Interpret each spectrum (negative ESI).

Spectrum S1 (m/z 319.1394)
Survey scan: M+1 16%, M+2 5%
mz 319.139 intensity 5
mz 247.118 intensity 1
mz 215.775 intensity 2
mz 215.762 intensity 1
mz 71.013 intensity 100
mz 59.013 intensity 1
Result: Tentative composition C14H23O8-. RT 1.8 min. Energy setting: 35.

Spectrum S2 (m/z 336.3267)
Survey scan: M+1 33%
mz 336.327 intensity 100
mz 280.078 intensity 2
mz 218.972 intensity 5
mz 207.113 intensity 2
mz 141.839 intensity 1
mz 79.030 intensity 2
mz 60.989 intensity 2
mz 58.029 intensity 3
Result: Tentative composition C22H42NO-. A better scan would help confirm this. RT 1.8 min. Energy setting: 35.

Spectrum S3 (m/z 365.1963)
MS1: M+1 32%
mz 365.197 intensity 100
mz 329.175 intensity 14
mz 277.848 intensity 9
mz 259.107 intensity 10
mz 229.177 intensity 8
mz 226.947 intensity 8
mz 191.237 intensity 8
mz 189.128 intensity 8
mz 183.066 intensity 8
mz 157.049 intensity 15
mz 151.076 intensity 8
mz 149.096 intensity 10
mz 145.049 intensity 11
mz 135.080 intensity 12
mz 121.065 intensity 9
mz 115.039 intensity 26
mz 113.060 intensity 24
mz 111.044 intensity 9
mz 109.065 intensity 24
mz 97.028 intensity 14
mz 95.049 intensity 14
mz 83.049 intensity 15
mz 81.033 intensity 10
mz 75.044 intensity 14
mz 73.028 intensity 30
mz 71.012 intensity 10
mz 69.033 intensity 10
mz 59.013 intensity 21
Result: Tentative composition C20H29O6-. RT 1.8 min. Energy setting: 35.

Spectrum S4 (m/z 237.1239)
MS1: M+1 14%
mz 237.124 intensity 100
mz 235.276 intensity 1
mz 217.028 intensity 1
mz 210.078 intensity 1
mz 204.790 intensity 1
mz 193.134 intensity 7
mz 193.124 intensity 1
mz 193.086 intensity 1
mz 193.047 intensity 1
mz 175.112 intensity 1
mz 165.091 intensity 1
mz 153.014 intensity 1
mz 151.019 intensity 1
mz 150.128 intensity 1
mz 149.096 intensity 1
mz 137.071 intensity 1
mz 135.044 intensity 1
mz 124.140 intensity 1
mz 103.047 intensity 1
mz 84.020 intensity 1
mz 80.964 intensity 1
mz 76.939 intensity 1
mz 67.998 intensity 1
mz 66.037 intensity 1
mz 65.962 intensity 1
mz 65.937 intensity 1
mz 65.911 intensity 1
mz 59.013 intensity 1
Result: Ion formula C12H17N2O3-; adduct and structure open. A better scan would help confirm this. RT 1.8 min. Energy setting: 35.

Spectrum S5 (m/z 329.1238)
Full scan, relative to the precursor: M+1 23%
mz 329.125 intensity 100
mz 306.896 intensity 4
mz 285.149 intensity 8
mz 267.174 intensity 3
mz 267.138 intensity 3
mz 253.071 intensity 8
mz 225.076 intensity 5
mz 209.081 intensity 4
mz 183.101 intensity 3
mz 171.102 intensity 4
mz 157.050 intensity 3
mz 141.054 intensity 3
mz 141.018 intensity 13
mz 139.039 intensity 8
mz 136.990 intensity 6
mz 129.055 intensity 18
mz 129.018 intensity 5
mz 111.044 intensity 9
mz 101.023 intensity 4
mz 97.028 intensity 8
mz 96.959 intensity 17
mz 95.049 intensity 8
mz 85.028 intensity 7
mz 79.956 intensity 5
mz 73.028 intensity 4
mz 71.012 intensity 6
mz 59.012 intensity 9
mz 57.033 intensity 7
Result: Tentative composition C15H21O8-. RT 1.9 min. Energy setting: 35.

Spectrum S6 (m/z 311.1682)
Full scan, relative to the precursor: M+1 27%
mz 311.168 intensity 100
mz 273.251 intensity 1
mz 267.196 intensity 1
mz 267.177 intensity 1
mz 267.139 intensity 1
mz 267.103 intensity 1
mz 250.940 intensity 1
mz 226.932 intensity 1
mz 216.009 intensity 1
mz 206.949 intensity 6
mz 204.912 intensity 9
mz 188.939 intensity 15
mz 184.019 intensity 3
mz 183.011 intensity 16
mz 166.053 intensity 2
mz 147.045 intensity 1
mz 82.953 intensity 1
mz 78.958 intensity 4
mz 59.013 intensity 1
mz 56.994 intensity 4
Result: C17H27O3S-; most likely C17H28O3S as [M-H]-. No structure assigned. RT 1.9 min. Energy setting: 35.

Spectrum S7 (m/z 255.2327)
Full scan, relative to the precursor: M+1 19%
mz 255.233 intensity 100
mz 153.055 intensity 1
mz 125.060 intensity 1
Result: Tentative composition C16H31O2-. A better scan would help confirm this. RT 1.9 min. Energy setting: 35.

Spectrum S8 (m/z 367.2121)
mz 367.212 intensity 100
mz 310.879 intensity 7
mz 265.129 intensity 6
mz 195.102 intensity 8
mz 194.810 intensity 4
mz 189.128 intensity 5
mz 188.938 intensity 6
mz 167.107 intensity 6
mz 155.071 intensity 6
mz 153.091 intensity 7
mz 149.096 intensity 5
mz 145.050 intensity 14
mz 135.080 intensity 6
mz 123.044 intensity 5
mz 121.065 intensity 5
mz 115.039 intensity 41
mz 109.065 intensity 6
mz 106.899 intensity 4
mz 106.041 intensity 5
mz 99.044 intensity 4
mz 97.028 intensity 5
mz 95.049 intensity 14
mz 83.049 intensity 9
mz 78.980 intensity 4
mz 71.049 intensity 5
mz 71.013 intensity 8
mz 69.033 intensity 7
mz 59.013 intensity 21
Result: Tentative composition C20H31O6-. A better scan would help confirm this. RT 2.1 min. Energy setting: 35.

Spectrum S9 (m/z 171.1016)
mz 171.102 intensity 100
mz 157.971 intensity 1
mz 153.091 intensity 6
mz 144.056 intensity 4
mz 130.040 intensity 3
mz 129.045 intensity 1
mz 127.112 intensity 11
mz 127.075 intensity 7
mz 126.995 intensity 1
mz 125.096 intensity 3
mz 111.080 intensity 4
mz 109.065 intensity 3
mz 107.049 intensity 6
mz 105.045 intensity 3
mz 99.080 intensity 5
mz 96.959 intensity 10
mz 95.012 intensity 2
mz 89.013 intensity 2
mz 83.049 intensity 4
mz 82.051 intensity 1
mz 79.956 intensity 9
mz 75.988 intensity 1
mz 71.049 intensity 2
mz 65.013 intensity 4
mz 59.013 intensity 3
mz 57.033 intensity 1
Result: Ion formula C9H15O3-; adduct and structure open. A better scan would help confirm this. RT 2.1 min. Energy setting: 35.

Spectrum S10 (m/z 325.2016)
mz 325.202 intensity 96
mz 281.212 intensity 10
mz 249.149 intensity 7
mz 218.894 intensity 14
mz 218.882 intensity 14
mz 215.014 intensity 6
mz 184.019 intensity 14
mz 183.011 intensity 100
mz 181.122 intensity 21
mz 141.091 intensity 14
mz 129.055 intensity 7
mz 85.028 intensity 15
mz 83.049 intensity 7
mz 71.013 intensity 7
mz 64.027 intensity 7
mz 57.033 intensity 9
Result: Tentative composition C18H29O5-. The spectrum may be mixed. RT 2.1 min. Energy setting: 35.

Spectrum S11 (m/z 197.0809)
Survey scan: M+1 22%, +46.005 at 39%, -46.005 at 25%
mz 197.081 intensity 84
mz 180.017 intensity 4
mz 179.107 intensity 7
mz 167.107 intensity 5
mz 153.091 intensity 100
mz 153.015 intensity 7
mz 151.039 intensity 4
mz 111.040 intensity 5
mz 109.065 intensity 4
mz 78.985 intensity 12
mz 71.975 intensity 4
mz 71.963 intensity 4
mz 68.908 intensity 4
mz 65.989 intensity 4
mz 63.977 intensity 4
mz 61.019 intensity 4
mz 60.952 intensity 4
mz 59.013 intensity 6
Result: Tentative composition C10H13O4-. A better scan would help confirm this. RT 2.1 min. Energy setting: 35.

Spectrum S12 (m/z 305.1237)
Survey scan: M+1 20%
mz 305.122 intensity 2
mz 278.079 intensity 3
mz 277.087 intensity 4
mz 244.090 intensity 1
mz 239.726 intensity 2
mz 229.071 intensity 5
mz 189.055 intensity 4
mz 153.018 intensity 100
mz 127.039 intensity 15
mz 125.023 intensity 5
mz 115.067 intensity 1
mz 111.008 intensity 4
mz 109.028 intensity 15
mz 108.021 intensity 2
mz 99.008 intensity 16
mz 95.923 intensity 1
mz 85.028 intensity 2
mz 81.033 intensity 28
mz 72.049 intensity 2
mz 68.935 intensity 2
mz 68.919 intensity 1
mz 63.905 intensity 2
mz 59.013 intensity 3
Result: C13H21O8-; most likely C13H22O8 as [M-H]-. No structure assigned. RT 2.1 min. Energy setting: 35.

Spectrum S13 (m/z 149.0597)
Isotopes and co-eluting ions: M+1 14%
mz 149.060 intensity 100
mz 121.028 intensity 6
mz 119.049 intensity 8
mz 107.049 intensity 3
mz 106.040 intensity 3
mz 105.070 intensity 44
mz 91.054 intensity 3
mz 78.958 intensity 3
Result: Precursor loses C2H4 to 121.028, CH2O to 119.049, CO2 to 105.070. No confident formula. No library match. RT 2.2 min. Energy setting: 35.

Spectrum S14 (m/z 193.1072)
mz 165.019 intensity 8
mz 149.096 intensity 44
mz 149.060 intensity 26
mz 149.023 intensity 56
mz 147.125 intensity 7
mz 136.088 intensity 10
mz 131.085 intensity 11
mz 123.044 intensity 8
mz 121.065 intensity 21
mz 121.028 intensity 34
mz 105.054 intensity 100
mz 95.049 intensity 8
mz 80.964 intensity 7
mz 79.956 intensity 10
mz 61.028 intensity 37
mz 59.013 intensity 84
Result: No confident formula. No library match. RT 2.2 min. Energy setting: 35.

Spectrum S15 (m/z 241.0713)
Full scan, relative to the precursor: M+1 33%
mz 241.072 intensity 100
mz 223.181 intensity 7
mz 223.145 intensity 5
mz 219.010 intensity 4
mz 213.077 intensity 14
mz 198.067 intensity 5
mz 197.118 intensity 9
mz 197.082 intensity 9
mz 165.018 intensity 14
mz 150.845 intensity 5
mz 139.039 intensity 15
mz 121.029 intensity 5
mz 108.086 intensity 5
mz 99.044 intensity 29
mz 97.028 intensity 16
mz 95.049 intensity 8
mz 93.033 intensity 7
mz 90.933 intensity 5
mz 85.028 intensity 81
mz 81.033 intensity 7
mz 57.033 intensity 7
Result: Precursor loses CO to 213.077, CO2 to 197.082. No confident formula. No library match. RT 2.2 min. Energy setting: 35.

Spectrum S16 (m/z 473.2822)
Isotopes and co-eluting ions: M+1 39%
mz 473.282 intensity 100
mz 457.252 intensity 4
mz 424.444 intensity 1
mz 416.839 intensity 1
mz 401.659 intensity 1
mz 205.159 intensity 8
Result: Tentative composition C28H42O4P-. RT 2.2 min. Energy setting: 35.

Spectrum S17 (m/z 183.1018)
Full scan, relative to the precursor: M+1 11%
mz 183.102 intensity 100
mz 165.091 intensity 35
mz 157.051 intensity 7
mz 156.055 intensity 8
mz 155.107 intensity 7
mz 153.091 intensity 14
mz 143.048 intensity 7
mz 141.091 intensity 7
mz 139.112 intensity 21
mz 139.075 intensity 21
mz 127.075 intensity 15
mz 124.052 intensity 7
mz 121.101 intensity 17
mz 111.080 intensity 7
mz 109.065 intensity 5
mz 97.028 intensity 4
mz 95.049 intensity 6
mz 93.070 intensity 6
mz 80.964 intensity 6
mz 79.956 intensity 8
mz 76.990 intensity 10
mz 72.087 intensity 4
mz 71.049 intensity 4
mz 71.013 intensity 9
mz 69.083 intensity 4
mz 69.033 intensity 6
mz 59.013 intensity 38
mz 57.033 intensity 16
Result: Ion formula C10H15O3-; adduct and structure open. A better scan would help confirm this. RT 2.2 min. Energy setting: 35.

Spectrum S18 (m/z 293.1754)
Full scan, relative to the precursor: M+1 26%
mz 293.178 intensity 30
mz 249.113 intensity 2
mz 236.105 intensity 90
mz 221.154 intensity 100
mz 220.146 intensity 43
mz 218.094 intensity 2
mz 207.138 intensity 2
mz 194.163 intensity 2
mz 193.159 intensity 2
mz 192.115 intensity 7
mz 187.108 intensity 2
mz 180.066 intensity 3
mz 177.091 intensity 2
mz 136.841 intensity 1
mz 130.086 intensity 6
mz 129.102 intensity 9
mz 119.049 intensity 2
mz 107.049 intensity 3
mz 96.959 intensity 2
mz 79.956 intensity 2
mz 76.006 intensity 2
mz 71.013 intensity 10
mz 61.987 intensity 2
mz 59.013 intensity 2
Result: C17H25O4-; most likely C17H26O4 as [M-H]-. No structure assigned. A better scan would help confirm this. Estimated probability 0.83. RT 2.3 min. Energy setting: 35.
Fragment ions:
220.146 = C14H20O2-•
221.154 = C14H21O2- loss of C3H4O2
236.105 = C13H16O4-•
293.178 = C17H25O4- precursor

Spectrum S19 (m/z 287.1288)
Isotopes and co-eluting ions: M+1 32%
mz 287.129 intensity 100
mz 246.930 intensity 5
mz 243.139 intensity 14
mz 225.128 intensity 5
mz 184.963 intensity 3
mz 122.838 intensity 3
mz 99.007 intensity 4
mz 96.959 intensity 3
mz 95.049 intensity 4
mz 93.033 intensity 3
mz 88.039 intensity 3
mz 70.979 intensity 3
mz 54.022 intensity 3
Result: Tentative composition C17H19O4-. RT 2.3 min. Energy setting: 35.

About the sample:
Acquired on: Q Exactive
Study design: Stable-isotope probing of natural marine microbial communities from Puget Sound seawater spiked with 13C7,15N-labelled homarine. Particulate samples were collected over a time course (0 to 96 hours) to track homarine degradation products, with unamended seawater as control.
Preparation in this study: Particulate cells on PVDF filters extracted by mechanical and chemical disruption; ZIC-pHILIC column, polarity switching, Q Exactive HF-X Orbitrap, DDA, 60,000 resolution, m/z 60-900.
Run details: latitude and longitude as deposited: 48.15 N, 123.01 W; time: 24 hours; material: marine particulate matter on filter; method: HILIC negative mode DDA; treatment: 13C7,15N-labelled homarine; dose: 90 nM; setting: Puget Sound seawater, 8 m depth, summer
Study: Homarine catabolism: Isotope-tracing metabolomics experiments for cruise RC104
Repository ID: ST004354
